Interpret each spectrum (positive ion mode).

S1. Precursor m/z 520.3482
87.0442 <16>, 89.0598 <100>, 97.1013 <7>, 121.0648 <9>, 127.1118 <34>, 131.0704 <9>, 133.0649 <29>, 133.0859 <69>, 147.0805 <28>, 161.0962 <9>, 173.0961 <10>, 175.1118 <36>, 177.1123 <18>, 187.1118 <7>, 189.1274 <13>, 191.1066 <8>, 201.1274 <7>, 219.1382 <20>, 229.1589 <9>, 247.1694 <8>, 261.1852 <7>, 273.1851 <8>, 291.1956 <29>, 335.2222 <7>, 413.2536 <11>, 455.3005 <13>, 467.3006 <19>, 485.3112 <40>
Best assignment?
Ion formula probably C26H50NO9+. Elutes at 7.1 min.
Peak formulas, by exact mass: 485.3112 = C26H45O8+ loss of H2O + NH3; 467.3006 = C26H43O7+ loss of 2 H2O + NH3; 455.3005 = C25H43O7+ loss of CH7NO2; 273.1851 = C18H25O2+; 261.1852 = C17H25O2+; 247.1694 = C16H23O2+; 229.1589 = C16H21O+; 219.1382 = C14H19O2+; 201.1274 = C14H17O+; 191.1066 = C12H15O2+; 189.1274 = C13H17O+; 187.1118 = C13H15O+; 177.1123 = C8H17O4+; 175.1118 = C12H15O+; 173.0961 = C12H13O+; 161.0962 = C11H13O+; 147.0805 = C10H11O+; 133.0859 = C6H13O3+; 133.0649 = C9H9O+; 131.0704 = C6H11O3+; 127.1118 = C8H15O+; 121.0648 = C8H9O+; 97.1013 = C7H13+; 89.0598 = C4H9O2+; 87.0442 = C4H7O2+

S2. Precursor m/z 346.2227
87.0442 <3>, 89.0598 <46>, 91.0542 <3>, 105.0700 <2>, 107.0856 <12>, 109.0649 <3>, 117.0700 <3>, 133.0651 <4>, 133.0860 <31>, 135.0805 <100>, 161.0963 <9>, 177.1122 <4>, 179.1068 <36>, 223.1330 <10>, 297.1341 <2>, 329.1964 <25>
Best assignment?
Tentatively Cc1ccc(OCCOCCOCCOCCOCCO)cc1 or a related isomer (C17H28O6, [M+NH4]+). Elutes at 7.3 min.
Ranked candidates for C17H28O6 [M+NH4]+: Cc1ccc(OCCOCCOCCOCCOCCO)cc1, p=33%; Cc1cccc(OCCOCCOCCOCCOCCO)c1 (in silico), p=4%; Cc1ccccc1OCCOCCOCCOCCOCCO (in silico), p=3%; something else, p=60%
Peak formulas, by exact mass: 329.1964 = C17H29O6+ loss of NH3; 179.1068 = C11H15O2+; 177.1122 = C8H17O4+; 161.0963 = C11H13O+; 135.0805 = C9H11O+; 133.0860 = C6H13O3+; 107.0856 = C8H11+; 89.0598 = C4H9O2+

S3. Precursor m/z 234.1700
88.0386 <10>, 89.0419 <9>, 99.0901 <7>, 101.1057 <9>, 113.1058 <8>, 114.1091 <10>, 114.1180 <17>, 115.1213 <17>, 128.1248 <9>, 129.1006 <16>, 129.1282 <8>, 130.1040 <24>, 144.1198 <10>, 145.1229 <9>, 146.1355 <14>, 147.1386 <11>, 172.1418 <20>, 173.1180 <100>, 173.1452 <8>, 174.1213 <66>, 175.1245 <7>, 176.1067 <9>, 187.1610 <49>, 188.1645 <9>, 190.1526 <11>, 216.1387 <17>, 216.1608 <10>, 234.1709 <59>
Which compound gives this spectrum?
Ion formula probably C11H24NO4+. Some main peaks are unassigned, so the spectrum may be mixed. Elutes at 7.2 min.

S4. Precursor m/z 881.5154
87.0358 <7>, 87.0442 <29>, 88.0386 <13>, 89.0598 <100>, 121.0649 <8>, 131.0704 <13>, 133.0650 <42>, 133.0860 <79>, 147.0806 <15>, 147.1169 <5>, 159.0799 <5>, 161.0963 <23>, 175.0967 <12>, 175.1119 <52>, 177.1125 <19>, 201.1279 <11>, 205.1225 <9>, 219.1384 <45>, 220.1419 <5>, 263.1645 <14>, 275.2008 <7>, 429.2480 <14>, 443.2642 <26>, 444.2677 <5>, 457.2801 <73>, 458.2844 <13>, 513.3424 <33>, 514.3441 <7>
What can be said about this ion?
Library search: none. No formula scored well. By mass alone: 133.0860 C6H13O3+, 131.0704 C6H11O3+, 121.0649 C8H9O+, 89.0598 C4H9O2+, 87.0442 C4H7O2+. Often a marker: 133.0860 (polyethylene glycol unit), 89.0598 (polyethylene glycol unit); isomers are possible. Elutes at 7.5 min.

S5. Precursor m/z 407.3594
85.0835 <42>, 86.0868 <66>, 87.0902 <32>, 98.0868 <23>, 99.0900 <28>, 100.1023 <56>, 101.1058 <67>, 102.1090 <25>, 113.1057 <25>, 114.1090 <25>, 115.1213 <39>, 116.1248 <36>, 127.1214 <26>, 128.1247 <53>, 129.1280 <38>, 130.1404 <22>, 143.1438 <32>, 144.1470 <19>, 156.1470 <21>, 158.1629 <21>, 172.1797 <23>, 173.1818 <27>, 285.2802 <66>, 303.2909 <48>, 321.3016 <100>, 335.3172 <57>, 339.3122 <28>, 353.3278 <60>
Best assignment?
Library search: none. No formula scored well. Losses from the precursor: 3 H2O to 353.3278. By mass alone: 129.1280 C8H17O+. Elutes at 7.2 min.

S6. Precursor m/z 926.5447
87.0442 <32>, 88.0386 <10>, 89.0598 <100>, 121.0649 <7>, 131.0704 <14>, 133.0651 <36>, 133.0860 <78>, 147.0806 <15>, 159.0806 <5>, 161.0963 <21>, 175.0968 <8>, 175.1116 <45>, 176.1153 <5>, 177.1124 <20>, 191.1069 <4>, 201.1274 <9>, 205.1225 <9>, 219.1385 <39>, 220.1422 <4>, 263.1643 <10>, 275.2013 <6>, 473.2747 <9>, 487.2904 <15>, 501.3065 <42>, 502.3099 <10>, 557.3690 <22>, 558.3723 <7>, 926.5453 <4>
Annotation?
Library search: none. No formula scored well. By mass alone: 133.0860 C6H13O3+, 131.0704 C6H11O3+, 121.0649 C8H9O+, 89.0598 C4H9O2+, 87.0442 C4H7O2+. Often a marker: 133.0860 (polyethylene glycol unit), 89.0598 (polyethylene glycol unit); isomers are possible. Elutes at 7.6 min.

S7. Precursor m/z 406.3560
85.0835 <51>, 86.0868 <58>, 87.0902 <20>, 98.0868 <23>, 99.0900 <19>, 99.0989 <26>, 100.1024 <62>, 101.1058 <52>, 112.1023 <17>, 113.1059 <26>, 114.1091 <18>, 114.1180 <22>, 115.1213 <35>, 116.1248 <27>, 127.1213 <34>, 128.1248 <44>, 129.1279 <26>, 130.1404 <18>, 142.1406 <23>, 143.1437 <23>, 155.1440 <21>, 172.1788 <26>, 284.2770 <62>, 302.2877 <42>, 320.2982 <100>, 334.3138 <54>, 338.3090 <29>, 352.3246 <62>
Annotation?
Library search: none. No formula scored well. Losses from the precursor: 3 H2O to 352.3246. By mass alone: 143.1437 C9H19O+, 129.1279 C8H17O+. Elutes at 7.2 min.

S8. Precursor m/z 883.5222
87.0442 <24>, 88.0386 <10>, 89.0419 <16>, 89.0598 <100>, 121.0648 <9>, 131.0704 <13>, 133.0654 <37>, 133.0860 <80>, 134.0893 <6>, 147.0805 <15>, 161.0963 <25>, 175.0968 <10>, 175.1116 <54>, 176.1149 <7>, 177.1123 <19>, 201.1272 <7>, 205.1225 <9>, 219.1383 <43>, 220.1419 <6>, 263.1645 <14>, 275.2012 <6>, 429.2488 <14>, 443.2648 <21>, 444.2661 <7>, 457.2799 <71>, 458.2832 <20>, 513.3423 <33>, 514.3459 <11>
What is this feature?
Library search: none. No formula scored well. By mass alone: 133.0860 C6H13O3+, 131.0704 C6H11O3+, 121.0648 C8H9O+, 89.0598 C4H9O2+, 87.0442 C4H7O2+. Often a marker: 133.0860 (polyethylene glycol unit), 89.0598 (polyethylene glycol unit); isomers are possible. Elutes at 7.5 min.

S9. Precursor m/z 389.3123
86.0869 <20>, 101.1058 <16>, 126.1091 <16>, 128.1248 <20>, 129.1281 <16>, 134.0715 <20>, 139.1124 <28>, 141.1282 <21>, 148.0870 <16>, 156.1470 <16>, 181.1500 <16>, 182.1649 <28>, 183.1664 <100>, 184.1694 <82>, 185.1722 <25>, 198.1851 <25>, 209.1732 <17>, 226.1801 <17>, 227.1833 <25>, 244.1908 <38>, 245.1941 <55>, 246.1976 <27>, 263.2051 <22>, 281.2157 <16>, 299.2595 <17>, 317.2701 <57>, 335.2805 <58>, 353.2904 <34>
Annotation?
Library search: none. No formula scored well. Losses from the precursor: 2 H2O to 353.2904, 3 H2O to 335.2805. By mass alone: 148.0870 C8H10N3+, 139.1124 C9H15O+, 134.0715 C7H8N3+. Elutes at 7.5 min.

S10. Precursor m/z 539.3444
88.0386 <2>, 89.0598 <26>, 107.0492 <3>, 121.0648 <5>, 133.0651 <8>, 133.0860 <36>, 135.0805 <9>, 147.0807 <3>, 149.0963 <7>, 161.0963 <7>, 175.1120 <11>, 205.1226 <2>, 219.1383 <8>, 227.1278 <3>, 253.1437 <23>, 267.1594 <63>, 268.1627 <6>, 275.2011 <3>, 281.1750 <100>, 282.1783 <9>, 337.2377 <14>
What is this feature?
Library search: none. Tentative formulas, best first: C27H47N4O7+, score 0.45. By mass alone: 149.0963 C10H13O+, 135.0805 C9H11O+, 133.0860 C6H13O3+, 89.0598 C4H9O2+. Often a marker: 133.0860 (polyethylene glycol unit), 89.0598 (polyethylene glycol unit); isomers are possible. Elutes at 7.4 min.

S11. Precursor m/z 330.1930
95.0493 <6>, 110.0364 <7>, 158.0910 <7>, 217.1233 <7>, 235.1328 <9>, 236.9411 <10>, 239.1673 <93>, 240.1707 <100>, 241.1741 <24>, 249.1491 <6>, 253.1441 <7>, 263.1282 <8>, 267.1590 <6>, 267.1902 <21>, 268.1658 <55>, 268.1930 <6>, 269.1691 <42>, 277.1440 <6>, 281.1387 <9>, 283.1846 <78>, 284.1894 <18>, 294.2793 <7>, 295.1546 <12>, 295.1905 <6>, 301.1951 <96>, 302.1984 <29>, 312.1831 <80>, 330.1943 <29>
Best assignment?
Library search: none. No formula scored well. Losses from the precursor: H2O to 312.1831. By mass alone: 95.0493 C6H7O+. Elutes at 7.4 min.

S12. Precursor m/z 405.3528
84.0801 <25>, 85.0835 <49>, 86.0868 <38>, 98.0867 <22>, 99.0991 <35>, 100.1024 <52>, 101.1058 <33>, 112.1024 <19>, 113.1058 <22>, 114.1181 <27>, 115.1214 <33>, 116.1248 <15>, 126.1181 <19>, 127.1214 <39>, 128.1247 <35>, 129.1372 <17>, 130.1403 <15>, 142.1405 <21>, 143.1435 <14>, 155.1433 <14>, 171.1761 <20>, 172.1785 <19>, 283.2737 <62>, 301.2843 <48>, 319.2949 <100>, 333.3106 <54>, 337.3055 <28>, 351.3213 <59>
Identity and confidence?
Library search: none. No formula scored well. Losses from the precursor: 3 H2O to 351.3213. By mass alone: 155.1433 C10H19O+, 143.1435 C9H19O+. Elutes at 7.2 min.

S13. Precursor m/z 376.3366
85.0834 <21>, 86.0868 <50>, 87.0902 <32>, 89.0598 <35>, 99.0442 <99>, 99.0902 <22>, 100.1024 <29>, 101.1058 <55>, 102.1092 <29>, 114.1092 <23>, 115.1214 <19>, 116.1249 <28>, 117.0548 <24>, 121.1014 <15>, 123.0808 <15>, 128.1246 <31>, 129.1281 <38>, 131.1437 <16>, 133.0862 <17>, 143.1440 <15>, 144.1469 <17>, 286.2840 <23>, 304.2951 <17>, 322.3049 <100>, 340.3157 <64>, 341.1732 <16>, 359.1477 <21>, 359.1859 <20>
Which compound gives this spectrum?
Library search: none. No formula scored well. Losses from the precursor: 2 H2O to 340.3157, 3 H2O to 322.3049. By mass alone: 133.0862 C6H13O3+, 131.1437 C8H19O+, 123.0808 C8H11O+, 121.1014 C9H13+, 117.0548 C5H9O3+, 99.0442 C5H7O2+, 89.0598 C4H9O2+. Often a marker: 133.0862 (polyethylene glycol unit), 89.0598 (polyethylene glycol unit); isomers are possible. Elutes at 7.2 min.

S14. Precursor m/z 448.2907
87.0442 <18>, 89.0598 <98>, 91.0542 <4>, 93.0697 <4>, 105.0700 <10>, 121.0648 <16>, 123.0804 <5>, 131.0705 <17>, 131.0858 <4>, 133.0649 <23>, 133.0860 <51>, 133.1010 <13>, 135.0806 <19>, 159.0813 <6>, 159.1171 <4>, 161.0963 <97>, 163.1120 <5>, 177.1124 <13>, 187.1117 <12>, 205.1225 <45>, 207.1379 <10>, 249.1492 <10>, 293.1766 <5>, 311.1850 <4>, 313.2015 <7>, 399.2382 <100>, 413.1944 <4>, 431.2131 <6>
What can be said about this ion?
Ion formula probably C22H42NO8+. Elutes at 7.4 min.
Peak formulas, by exact mass: 399.2382 = C21H35O7+ loss of CH7NO; 313.2015 = C17H29O5+; 207.1379 = C13H19O2+; 205.1225 = C13H17O2+; 187.1117 = C13H15O+; 177.1124 = C8H17O4+; 163.1120 = C11H15O+; 161.0963 = C11H13O+; 159.0813 = C11H11O+; 135.0806 = C9H11O+; 133.1010 = C10H13+; 133.0860 = C6H13O3+; 133.0649 = C9H9O+; 131.0858 = C10H11+; 131.0705 = C6H11O3+; 123.0804 = C8H11O+; 121.0648 = C8H9O+; 105.0700 = C8H9+; 91.0542 = C7H7+; 89.0598 = C4H9O2+; 87.0442 = C4H7O2+

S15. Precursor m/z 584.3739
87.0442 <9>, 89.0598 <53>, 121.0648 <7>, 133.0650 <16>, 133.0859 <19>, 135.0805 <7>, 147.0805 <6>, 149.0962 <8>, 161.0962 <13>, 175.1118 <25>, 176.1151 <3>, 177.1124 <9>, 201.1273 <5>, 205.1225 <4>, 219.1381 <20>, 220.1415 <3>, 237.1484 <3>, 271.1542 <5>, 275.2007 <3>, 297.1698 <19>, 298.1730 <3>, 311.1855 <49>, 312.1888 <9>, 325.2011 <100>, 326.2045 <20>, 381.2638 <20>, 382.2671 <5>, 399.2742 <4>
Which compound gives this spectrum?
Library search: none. No formula scored well. By mass alone: 149.0962 C10H13O+, 135.0805 C9H11O+, 133.0859 C6H13O3+, 121.0648 C8H9O+, 89.0598 C4H9O2+, 87.0442 C4H7O2+. Often a marker: 133.0859 (polyethylene glycol unit), 89.0598 (polyethylene glycol unit); isomers are possible. Elutes at 7.6 min.

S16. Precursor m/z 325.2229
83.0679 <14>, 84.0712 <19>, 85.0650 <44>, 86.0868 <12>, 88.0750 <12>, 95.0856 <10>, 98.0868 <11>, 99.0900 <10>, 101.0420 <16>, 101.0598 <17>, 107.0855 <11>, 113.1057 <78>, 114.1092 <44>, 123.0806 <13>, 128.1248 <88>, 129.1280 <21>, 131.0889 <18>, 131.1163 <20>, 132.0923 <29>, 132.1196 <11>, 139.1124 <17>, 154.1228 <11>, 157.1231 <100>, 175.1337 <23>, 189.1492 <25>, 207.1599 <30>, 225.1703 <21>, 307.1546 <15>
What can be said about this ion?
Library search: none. No formula scored well. By mass alone: 154.1228 C9H16NO+, 123.0806 C8H11O+, 107.0855 C8H11+, 101.0598 C5H9O2+, 95.0856 C7H11+, 85.0650 C5H9O+. Elutes at 7.7 min.

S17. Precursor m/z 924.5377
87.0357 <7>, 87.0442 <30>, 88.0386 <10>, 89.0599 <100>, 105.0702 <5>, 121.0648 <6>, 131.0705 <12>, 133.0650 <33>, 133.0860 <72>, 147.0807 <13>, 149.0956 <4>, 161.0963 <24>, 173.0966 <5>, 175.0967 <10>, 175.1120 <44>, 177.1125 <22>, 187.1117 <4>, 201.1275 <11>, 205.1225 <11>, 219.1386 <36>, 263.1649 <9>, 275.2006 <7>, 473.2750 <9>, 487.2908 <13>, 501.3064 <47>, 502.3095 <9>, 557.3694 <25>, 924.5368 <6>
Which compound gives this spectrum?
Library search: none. No formula scored well. By mass alone: 133.0860 C6H13O3+, 131.0705 C6H11O3+, 121.0648 C8H9O+, 89.0599 C4H9O2+, 87.0442 C4H7O2+. Often a marker: 133.0860 (polyethylene glycol unit), 89.0599 (polyethylene glycol unit); isomers are possible. Elutes at 7.6 min.

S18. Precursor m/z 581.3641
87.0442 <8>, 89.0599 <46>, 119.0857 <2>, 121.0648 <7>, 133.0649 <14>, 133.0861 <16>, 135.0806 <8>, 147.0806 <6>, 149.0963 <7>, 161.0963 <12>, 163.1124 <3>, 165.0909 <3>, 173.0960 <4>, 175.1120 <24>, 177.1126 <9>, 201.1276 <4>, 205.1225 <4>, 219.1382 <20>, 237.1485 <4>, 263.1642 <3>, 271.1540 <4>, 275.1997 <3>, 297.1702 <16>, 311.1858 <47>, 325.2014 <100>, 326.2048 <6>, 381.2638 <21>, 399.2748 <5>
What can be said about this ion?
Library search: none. No formula scored well. By mass alone: 149.0963 C10H13O+, 135.0806 C9H11O+, 133.0861 C6H13O3+, 121.0648 C8H9O+, 89.0599 C4H9O2+, 87.0442 C4H7O2+. Often a marker: 133.0861 (polyethylene glycol unit), 89.0599 (polyethylene glycol unit); isomers are possible. Elutes at 7.6 min.

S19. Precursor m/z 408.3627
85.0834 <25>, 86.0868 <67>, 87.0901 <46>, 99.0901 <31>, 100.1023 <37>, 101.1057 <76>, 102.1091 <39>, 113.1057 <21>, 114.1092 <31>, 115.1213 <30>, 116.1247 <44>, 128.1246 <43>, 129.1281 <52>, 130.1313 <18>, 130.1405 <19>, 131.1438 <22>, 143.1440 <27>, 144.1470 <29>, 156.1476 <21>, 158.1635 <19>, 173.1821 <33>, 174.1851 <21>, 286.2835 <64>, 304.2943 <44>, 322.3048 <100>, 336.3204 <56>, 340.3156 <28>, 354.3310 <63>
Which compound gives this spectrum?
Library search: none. No formula scored well. Losses from the precursor: 3 H2O to 354.3310. By mass alone: 174.1851 C10H24NO+. Elutes at 7.2 min.

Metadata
Source given for the study: environmental samples
Acquired on: Q Exactive
Study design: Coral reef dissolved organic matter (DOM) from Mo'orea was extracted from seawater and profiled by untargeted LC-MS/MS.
Setting: coral reef, Mo'orea
Method: Q Exactive LC-MS/MS, PPL extract
Material: seawater DOM (PPL extract)
Project: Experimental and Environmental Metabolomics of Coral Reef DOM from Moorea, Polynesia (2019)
